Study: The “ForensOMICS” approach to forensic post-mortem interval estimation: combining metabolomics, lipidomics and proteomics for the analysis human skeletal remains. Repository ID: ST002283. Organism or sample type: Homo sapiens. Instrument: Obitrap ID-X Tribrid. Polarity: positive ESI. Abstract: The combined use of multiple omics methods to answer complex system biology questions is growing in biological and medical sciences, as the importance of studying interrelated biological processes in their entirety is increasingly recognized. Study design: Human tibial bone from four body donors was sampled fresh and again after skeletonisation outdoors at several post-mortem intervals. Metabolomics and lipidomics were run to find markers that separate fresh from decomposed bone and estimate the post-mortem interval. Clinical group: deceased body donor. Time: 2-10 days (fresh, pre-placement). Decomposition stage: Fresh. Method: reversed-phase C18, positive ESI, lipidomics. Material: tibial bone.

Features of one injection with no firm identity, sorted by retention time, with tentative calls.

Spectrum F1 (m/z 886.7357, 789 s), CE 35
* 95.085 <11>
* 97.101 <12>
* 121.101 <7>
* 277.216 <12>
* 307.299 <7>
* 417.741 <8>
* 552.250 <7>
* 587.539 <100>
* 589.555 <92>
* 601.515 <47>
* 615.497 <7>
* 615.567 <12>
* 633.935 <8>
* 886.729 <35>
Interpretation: Fragments with one fitting formula: 121.101 C9H13+, 97.101 C7H13+, 95.085 C7H11+.

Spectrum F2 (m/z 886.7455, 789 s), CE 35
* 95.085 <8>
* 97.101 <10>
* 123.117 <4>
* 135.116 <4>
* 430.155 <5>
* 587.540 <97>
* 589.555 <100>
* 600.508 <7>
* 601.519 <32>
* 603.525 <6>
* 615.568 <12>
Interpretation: Fragments with one fitting formula: 97.101 C7H13+, 95.085 C7H11+.

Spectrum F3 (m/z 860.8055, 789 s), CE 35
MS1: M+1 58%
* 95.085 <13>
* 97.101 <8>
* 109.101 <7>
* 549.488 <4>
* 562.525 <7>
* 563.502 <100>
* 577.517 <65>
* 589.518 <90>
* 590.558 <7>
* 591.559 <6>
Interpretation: Fragment formulas: 589.518 C38H69O4+, 577.517 C37H69O4+, 563.502 C36H67O4+, 95.085 C7H11+. Tentative composition C55H106NO5+.

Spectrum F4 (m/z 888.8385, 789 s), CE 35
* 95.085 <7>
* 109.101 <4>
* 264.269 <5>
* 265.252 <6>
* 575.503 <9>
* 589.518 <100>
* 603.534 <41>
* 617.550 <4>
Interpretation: Tentative composition C57H110NO5+. This scan alone may not settle the call. The spectrum may be mixed.
Possible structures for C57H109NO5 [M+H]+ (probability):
0.07 CCCCCCCCCCCCCC=CC(O)C(CO)NC(=O)CCCCCCCC=CCCCCCCCCCCCOC(=O)CCCCCCCCCCCCCCCCC
0.03 CCCCCCCCCCCCCC=CC(O)C(CO)NC(=O)CCCCCCCC=CCCCCCCCCCOC(=O)CCCCCCCCCCCCCCCCCCC
0.03 CCCCCCCCCCCCCC=CC(O)C(CO)NC(=O)CCCCCCCCCC=CCCCCCCOC(=O)CCCCCCCCCCCCCCCCCCCC
0.03 CCCCCCCCCCCCCC=CC(O)C(CO)NC(=O)CCCCCCCCCC=CCCCCCCCCOC(=O)CCCCCCCCCCCCCCCCCC
0.03 CCCCCCCCCCCCCC=CC(O)C(CO)NC(=O)CCCCCCCCCC=CCCCCCCCCCCCOC(=O)CCCCCCCCCCCCCCC
0.81 other

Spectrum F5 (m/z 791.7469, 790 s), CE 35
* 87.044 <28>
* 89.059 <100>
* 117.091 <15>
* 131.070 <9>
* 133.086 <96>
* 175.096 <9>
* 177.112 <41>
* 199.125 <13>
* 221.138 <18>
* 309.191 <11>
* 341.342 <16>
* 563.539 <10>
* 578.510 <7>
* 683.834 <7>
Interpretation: Tentative composition C51H99O5+. Another ion of the same compound would help confirm this. The spectrum may be mixed.

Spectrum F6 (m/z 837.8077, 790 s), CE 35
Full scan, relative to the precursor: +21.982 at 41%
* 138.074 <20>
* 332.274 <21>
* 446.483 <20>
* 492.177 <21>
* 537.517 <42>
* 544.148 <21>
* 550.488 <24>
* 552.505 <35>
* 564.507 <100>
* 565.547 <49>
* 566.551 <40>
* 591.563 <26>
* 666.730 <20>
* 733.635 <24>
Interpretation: Not annotated.

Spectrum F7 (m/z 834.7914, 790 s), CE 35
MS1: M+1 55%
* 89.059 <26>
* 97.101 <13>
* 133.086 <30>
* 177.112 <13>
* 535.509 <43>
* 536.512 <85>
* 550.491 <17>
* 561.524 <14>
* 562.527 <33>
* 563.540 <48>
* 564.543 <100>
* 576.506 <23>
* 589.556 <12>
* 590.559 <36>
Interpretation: Ion formula C53H104NO5+; adduct and structure open.

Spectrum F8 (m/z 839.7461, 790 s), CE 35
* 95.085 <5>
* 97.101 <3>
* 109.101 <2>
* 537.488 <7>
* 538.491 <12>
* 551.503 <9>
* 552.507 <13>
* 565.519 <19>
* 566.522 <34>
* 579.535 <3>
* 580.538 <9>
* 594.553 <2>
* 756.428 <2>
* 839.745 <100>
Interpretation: Ion formula C53H100NaO5+; adduct and structure open. Another ion of the same compound would help confirm this. The spectrum may be mixed.

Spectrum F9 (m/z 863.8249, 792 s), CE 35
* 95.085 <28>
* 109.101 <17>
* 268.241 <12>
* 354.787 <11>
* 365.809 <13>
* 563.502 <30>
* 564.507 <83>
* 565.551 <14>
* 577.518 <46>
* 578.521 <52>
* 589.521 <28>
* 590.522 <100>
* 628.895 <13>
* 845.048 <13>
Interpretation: Tentative composition C55H108NO5+. The selected precursor is its M+1 isotope peak.

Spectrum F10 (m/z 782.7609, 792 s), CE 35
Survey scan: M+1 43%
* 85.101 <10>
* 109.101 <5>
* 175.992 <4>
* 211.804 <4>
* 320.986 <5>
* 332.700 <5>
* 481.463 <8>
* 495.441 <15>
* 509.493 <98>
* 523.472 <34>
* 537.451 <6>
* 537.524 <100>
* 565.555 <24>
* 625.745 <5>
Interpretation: Tentative composition C49H100NO5+.

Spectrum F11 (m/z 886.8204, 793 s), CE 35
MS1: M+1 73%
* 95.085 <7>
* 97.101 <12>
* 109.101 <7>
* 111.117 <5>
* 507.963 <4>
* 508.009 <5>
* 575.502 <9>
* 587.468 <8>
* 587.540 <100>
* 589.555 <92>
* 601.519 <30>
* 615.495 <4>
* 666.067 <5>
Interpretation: Tentative composition C57H108NO5+.

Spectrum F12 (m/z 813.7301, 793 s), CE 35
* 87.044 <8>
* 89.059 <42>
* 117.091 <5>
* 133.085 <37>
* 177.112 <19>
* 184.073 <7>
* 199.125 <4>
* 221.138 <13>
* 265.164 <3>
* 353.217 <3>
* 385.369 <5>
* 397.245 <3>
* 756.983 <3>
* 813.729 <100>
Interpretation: Tentative composition C51H98NaO5+. The spectrum may be mixed.

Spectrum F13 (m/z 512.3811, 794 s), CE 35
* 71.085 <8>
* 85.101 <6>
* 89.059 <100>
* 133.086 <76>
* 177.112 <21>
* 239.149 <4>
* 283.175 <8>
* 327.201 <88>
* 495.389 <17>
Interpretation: Fragments with one fitting formula: 133.086 C6H13O3+, 89.059 C4H9O2+, 71.085 C5H11+. Commonly read as 133.086 (polyethylene glycol unit), 89.059 (polyethylene glycol unit), though other structures fit. Ranked ion formulas (unconfirmed): C25H54NO9+, score 0.08.

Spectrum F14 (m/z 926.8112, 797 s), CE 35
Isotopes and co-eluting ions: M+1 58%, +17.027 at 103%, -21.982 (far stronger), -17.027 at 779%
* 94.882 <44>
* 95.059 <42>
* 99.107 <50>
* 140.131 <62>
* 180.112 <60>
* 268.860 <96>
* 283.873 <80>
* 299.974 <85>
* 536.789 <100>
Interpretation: Ion formula C57H109NNaO6+; adduct and structure open. Another ion of the same compound would help confirm this.

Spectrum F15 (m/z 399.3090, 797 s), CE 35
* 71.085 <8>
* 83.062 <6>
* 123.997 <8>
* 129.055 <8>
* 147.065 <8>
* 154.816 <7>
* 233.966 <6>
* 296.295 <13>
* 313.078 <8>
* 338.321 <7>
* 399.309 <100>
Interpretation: Tentative composition C21H44NaO5+. Another ion of the same compound would help confirm this.
